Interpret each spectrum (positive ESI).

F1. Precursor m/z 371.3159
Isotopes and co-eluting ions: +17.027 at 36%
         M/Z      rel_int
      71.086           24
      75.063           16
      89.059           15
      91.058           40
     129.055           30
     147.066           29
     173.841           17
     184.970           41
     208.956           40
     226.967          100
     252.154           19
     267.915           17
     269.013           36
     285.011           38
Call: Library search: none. No formula scored well. RT 49.6 min. CE 30.

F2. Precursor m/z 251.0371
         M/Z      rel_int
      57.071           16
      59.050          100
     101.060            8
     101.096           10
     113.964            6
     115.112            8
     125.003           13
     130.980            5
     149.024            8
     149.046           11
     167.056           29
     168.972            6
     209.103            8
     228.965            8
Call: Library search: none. No formula scored well. The spectrum may be mixed. RT 49.6 min. CE 30.

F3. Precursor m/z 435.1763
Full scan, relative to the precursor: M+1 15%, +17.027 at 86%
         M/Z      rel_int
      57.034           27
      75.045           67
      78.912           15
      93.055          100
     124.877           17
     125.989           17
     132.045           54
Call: Ion formula probably C21H27N2O8+. RT 49.6 min. CE 30.
Possible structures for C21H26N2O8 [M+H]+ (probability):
- O=C(Nc1ccc(Cc2ccc(NC(=O)OCC(O)CO)cc2)cc1)OCC(O)CO (in silico): 0.18
- none of these: 0.82
Peak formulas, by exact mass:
- 57.034 = C3H5O+
- 75.045 = C3H7O2+
- 93.055 = C3H9O3+
- 132.045 = C8H6NO+

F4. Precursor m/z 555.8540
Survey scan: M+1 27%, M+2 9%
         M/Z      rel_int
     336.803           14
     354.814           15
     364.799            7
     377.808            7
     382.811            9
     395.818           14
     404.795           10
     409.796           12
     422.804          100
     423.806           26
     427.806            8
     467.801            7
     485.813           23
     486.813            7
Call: Reads as inorganic or metal-containing ion. RT 49.7 min. CE 30.

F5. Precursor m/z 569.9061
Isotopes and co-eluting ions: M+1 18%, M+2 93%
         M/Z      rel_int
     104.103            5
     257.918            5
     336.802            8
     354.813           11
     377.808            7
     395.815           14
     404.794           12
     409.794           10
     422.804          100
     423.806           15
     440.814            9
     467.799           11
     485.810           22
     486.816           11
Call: Reads as inorganic or metal-containing ion. RT 49.7 min. CE 30.

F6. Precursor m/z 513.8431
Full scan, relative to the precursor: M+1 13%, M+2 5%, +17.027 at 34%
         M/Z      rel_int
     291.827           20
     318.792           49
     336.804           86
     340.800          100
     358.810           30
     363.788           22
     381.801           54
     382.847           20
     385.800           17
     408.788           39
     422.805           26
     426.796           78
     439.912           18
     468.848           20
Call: Reads as inorganic or metal-containing ion. RT 49.7 min. CE 30.

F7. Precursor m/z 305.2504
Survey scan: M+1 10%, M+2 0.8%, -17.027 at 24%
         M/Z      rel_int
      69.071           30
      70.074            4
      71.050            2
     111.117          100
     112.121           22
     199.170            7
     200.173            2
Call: Ion formula probably C16H34NO4+. What was isolated is the M+1 isotope of that ion. RT 50.5 min. CE 30.

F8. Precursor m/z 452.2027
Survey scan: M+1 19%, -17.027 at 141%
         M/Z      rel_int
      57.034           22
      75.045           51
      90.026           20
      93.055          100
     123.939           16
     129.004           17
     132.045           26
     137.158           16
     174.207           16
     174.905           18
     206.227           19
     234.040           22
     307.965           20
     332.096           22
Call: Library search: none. Candidate ion formulas, none certain: C21H30N3O8+ 0.16. RT 50.5 min. CE 30.

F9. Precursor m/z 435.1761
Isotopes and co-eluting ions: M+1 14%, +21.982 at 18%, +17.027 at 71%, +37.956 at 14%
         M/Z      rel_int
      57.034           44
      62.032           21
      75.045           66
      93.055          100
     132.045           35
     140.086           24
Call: Ion formula probably C21H27N2O8+. RT 50.5 min. CE 30.
Possible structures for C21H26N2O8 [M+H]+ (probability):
- O=C(Nc1ccc(Cc2ccc(NC(=O)OCC(O)CO)cc2)cc1)OCC(O)CO (in silico): 0.18
- none of these: 0.82
Peak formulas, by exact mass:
- 57.034 = C3H5O+
- 75.045 = C3H7O2+
- 93.055 = C3H9O3+
- 132.045 = C8H6NO+

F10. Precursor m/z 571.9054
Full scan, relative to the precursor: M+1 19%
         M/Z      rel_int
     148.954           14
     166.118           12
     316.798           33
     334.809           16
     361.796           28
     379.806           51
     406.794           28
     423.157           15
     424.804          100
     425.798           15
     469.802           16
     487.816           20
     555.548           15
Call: Reads as inorganic or metal-containing ion. RT 50.6 min. CE 30.

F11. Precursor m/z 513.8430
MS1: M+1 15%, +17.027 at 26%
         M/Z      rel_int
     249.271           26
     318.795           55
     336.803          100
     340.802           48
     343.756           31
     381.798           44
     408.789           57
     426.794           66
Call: Reads as inorganic or metal-containing ion. RT 50.6 min. CE 30.

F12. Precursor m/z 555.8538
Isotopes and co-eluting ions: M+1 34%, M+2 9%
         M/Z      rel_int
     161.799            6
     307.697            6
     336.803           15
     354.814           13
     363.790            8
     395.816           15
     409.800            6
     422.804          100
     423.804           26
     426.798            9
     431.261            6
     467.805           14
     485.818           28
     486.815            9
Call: Reads as inorganic or metal-containing ion. RT 50.6 min. CE 30.

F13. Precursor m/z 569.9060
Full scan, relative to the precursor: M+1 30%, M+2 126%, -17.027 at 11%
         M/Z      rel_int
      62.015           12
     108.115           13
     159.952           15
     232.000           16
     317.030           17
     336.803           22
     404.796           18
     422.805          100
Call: Reads as inorganic or metal-containing ion. RT 50.6 min. CE 30.

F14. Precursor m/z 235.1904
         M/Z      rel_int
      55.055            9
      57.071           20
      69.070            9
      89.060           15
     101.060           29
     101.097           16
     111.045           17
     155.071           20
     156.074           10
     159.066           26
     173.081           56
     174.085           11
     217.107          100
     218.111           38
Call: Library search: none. No formula scored well. The spectrum may be mixed. RT 50.6 min. CE 30.

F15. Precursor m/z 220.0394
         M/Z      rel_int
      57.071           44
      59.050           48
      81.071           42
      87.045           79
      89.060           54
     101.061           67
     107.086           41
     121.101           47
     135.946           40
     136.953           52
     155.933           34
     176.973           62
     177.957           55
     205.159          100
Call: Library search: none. No formula scored well. RT 50.7 min. CE 30.

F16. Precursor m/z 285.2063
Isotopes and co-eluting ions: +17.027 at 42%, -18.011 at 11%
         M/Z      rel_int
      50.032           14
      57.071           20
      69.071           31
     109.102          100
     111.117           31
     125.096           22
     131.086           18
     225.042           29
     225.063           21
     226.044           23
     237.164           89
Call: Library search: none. No formula scored well. RT 50.9 min. CE 30.

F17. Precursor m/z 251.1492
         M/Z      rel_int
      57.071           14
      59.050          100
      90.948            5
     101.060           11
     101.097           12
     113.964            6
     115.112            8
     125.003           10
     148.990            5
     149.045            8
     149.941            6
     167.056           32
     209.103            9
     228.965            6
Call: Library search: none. No formula scored well. The spectrum may be mixed. RT 51.0 min. CE 30.

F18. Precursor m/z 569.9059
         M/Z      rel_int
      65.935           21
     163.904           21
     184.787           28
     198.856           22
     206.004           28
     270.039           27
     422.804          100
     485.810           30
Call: Reads as inorganic or metal-containing ion. RT 51.0 min. CE 30.

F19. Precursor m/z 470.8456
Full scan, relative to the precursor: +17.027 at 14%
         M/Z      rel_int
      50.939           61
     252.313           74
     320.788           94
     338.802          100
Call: Reads as inorganic or metal-containing ion. RT 51.0 min. CE 30.

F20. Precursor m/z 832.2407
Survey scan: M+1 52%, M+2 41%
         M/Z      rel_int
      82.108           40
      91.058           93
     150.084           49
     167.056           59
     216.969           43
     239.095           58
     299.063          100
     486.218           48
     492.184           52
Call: Reads as siloxane background ion. A better scan would help confirm this. RT 51.0 min. CE 30.

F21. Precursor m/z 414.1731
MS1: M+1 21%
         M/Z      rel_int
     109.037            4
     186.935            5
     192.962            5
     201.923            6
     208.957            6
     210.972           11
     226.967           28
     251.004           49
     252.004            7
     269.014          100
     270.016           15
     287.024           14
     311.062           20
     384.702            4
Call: Likely iron adduct ion: FeC16H38O6S+. RT 51.1 min. CE 30.

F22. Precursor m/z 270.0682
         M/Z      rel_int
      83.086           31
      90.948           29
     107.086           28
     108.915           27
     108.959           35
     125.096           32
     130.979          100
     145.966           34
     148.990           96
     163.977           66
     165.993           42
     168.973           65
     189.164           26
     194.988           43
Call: Likely iron adduct ion: FeC9H23O3Cl+. RT 51.4 min. CE 30.

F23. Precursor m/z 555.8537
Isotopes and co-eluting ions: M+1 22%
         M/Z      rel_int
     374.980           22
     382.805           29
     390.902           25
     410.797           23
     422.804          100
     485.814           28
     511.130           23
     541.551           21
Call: Reads as inorganic or metal-containing ion. RT 51.4 min. CE 30.

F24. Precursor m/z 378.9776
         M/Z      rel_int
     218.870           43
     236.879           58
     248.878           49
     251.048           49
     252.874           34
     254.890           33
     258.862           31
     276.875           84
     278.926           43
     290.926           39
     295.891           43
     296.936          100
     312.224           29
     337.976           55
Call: Reads as inorganic or metal-containing ion. The spectrum may be mixed. RT 51.6 min. CE 30.

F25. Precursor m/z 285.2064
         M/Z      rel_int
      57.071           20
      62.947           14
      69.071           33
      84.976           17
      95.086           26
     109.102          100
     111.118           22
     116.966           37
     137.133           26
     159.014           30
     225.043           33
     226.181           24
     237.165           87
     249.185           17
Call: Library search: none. No formula scored well. The spectrum may be mixed. RT 51.6 min. CE 30.

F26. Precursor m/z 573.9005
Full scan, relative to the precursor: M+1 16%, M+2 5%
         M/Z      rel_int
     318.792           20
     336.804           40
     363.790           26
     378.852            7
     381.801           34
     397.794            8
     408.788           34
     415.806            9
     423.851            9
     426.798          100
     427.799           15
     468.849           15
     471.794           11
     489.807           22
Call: Reads as inorganic or metal-containing ion. RT 51.8 min. CE 30.

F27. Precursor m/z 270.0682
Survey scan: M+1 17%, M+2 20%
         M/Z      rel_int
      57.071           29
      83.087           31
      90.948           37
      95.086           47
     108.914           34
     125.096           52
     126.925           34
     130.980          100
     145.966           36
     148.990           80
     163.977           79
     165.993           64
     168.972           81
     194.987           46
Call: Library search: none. No formula scored well. RT 52.0 min. CE 30.

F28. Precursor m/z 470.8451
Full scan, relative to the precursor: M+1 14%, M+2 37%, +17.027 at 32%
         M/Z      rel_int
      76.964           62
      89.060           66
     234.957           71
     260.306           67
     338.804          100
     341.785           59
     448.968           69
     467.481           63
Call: Reads as inorganic or metal-containing ion. RT 52.1 min. CE 30.

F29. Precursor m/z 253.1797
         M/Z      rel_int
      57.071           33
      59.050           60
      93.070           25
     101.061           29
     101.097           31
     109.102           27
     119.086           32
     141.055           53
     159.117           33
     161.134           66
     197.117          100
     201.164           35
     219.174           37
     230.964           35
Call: Likely formula C15H24O3 ([M+H]+, ion C15H25O3+). The spectrum may be mixed. RT 52.5 min. CE 30.
Peak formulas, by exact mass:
- 57.071 = C4H9+ loss of C11H16O3
- 59.050 = C3H7O+ loss of C12H18O2
- 93.070 = C7H9+ loss of C8H16O3
- 101.061 = C5H9O2+ loss of C10H16O
- 101.097 = C6H13O+ loss of C9H12O2
- 109.102 = C8H13+ loss of C7H12O3
- 119.086 = C9H11+ loss of C6H14O3
- 141.055 = C7H9O3+ loss of C8H16
- 159.117 = C12H15+ loss of C3H10O3
- 161.134 = C12H17+ loss of C3H8O3
- 197.117 = C11H17O3+ loss of C4H8

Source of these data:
Organism listed for the study: Reticulitermes speratus
Acquired on: Q Exactive
Sample: organism: Reticulitermes speratus; tissue: Queen food; isolate: QF_MT552
